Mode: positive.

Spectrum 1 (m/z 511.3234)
511.3223 100 precursor
503.9922 1
493.2476 1
493.1736 1
479.2968 3 C25H44NaO7+
479.2038 1
391.2306 1 C19H35O8+
281.1544 1
265.1054 4 C14H17O5+
243.1372 1 C16H19O2+
227.1071 1
217.1225 1
207.0637 3 C11H11O4+
200.1270 1
184.0723 1 C9H12O4+•
173.0959 1 C12H13O+
167.1067 1 C10H15O2+
167.0689 1 C9H11O3+
165.0903 1 C10H13O2+
163.1107 1 C11H15O+
163.0737 1 C10H11O2+
161.0959 1 C11H13O+
151.1108 1 C10H15O+
145.1008 1 C11H13+
135.0806 1 C9H11O+
109.1005 1 C8H13+
103.0385 1 C4H7O3+
95.0849 1 C7H11+
ID: Best ion formula, uncertain: C26H48NaO8+. Estimated probability 0.52. It comes off at 7.3 min.

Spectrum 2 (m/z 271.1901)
271.1888 52 precursor
243.1738 2
216.1302 2
215.1271 100 C11H19O4+
201.1117 8 C10H17O4+
197.1530 16 C12H21O2+
159.1011 8 C8H15O3+
141.0905 10 C8H13O2+
117.0541 3
113.0592 6 C6H9O2+
57.0695 21 C4H9+
ID: Likely formula C15H26O4 ([M+H]+, ion C15H27O4+). Estimated probability 0.87. It comes off at 9.0 min.

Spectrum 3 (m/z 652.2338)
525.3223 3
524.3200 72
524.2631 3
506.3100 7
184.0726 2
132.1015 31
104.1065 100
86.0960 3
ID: Fragments with one fitting formula: 132.1015 C6H14NO2+, 104.1065 C5H14NO+. Possible markers: 104.1065 (choline). It comes off at 7.5 min.

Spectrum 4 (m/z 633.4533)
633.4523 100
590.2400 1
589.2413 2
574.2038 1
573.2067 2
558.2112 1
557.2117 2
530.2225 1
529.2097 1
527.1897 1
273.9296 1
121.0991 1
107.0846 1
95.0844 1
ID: Ion formula C32H66NaO10+; adduct and structure open. This ion alone may not settle the call. It comes off at 10.7 min.

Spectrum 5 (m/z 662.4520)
662.4496 100 precursor
645.4415 28
644.4388 27 C40H58N3O4+
622.9602 3
606.7958 3
430.3121 13
429.3099 35 C26H41N2O3+
428.2962 10
427.2945 11 C26H39N2O3+
412.3024 7
411.2995 20 C26H39N2O2+
377.2795 4 C22H37N2O3+
363.1357 3 C26H19O2+
353.1465 3 C20H21N2O4+
336.1978 3
286.1796 5 C18H24NO2+
262.2167 5
217.1214 5 C14H17O2+
186.1307 3
128.0048 3
126.0956 3
121.9587 3
120.0042 3
ID: Best ion formula, uncertain: C40H60N3O5+. Estimated probability 0.82. It comes off at 7.6 min.

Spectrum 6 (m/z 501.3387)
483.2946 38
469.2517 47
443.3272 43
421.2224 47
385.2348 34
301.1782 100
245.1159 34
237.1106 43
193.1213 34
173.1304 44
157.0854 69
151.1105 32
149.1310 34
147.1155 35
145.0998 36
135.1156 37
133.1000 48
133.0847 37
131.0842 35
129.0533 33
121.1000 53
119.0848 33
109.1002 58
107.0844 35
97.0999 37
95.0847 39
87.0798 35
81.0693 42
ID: Fragments with one fitting formula: 157.0854 C8H13O3+, 149.1310 C11H17+, 147.1155 C11H15+, 145.0998 C11H13+, 135.1156 C10H15+, 133.1000 C10H13+, 131.0842 C10H11+, 121.1000 C9H13+, 119.0848 C9H11+, 109.1002 C8H13+, 107.0844 C8H11+, 95.0847 C7H11+, 87.0798 C5H11O+, 81.0693 C6H9+. It comes off at 10.3 min.

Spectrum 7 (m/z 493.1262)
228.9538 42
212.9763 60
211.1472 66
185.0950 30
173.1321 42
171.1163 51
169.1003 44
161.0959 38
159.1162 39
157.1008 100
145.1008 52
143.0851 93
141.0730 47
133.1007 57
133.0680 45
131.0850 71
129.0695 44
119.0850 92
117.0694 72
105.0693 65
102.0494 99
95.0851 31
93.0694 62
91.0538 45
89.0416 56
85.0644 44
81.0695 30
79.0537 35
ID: Fragments with one fitting formula: 173.1321 C13H17+, 171.1163 C13H15+, 169.1003 C13H13+, 159.1162 C12H15+, 157.1008 C12H13+, 145.1008 C11H13+, 143.0851 C11H11+, 133.1007 C10H13+, 131.0850 C10H11+, 129.0695 C10H9+, 119.0850 C9H11+, 117.0694 C9H9+, 105.0693 C8H9+, 95.0851 C7H11+, 93.0694 C7H9+, 91.0538 C7H7+, 85.0644 C5H9O+, 81.0695 C6H9+, 79.0537 C6H7+. Possible markers: 91.0538 (benzyl or tropylium). Ranked ion formulas (unconfirmed): C22H25N2O9S+, score 0.24. It comes off at 7.5 min.

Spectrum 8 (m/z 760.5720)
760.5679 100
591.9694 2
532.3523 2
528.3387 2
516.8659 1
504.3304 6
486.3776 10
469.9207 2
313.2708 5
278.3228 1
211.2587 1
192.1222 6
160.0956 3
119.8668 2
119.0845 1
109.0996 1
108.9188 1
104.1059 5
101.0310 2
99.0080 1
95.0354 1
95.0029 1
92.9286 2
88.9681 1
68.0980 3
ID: Fragments with one fitting formula: 119.0845 C9H11+, 104.1059 C5H14NO+. Possible markers: 104.1059 (choline). It comes off at 12.8 min.

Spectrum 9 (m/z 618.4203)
450.8326 14
448.4268 15
395.8016 14
363.2630 16
291.2295 34 C19H31O2+
229.2856 14
203.9277 15
199.0580 14
117.0539 100 C5H9O3+
112.8413 18
98.9779 16
84.8851 14
ID: Best ion formula, uncertain: C32H60NO10+. Estimated probability 0.70. It comes off at 10.2 min.

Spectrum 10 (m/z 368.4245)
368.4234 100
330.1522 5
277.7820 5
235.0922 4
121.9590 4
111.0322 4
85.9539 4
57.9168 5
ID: Best ion formula, uncertain: C25H54N+. It comes off at 14.0 min.

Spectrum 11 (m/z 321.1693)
321.1711 31 precursor
303.1955 3
289.2242 3
289.1792 9
289.1440 3
271.1684 3
261.1476 100 C16H21O3+
255.0859 7
247.1313 8 C15H19O3+
243.1735 4
243.1377 4 C16H19O2+
237.0748 13 C12H13O5+
233.0804 3
231.1370 8 C15H19O2+
229.1574 3
229.1219 3
219.1372 20 C14H19O2+
215.1429 3
205.1217 3
191.1424 7 C13H19O+
191.0703 3
177.0540 36 C10H9O3+
147.0436 11 C9H7O2+
133.1008 3
121.1007 3
117.0541 34 C5H9O3+
95.0849 3
59.0487 4 C3H7O+
ID: Likely formula C18H24O5 ([M+H]+, ion C18H25O5+). Estimated probability 0.85. It comes off at 8.9 min.

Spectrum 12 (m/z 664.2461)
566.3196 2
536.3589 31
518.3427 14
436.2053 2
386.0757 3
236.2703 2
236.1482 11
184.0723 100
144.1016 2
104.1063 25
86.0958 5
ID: Fragments with one fitting formula: 104.1063 C5H14NO+, 86.0958 C5H12N+. Possible markers: 104.1063 (choline). It comes off at 8.4 min.

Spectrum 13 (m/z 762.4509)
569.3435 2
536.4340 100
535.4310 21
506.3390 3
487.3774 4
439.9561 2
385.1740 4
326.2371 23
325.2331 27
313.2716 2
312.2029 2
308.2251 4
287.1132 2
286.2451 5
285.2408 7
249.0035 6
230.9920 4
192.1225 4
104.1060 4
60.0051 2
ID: Best ion formula, uncertain: C37H70NaO12S+. The selected precursor is its M+1 isotope peak. Estimated probability 0.57. It comes off at 12.1 min.

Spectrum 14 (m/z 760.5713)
760.5681 100 precursor
672.5512 1 C42H74NO5+
570.4482 1 C36H60NO4+
569.4513 3 C37H61O4+
533.3618 1
532.3564 2
505.3358 2 C29H47NO6+•
504.3294 5 C29H46NO6+
487.3790 3
486.3761 9 C27H52NO6+
458.3443 3 C25H48NO6+
399.1917 4
385.1764 4 C26H25O3+
313.2718 5 C19H37O3+
300.0610 1 C16H12O6+•
285.2408 2 C17H33O3+
239.2344 1
211.0923 2
192.1220 7 C8H18NO4+
161.1321 2 C12H17+
160.0958 1 C7H14NO3+
133.0999 1 C10H13+
105.0692 1 C8H9+
104.1063 7 C5H14NO+
95.0848 2 C7H11+
91.0534 1 C7H7+
81.0695 1 C6H9+
72.0804 2 C4H10N+
ID: Likely formula C45H77NO8 ([M+H]+, ion C45H78NO8+). Estimated probability 0.76. It comes off at 11.8 min.

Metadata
Source given for the study: environmental samples
Acquired on: LTQ Orbitrap Elite
Study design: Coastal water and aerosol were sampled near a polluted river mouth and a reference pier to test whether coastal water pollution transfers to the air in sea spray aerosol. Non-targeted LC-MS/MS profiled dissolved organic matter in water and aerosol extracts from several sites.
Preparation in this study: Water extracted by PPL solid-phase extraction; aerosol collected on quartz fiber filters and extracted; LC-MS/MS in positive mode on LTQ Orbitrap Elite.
This injection: method: LC-MS/MS positive mode, LTQ Orbitrap Elite; latitude and longitude as deposited: 32.54 N, 117.13 W; extract: PPL solid-phase extraction; site: Border Field; material: seawater or river water; setting: surf zone
Dataset: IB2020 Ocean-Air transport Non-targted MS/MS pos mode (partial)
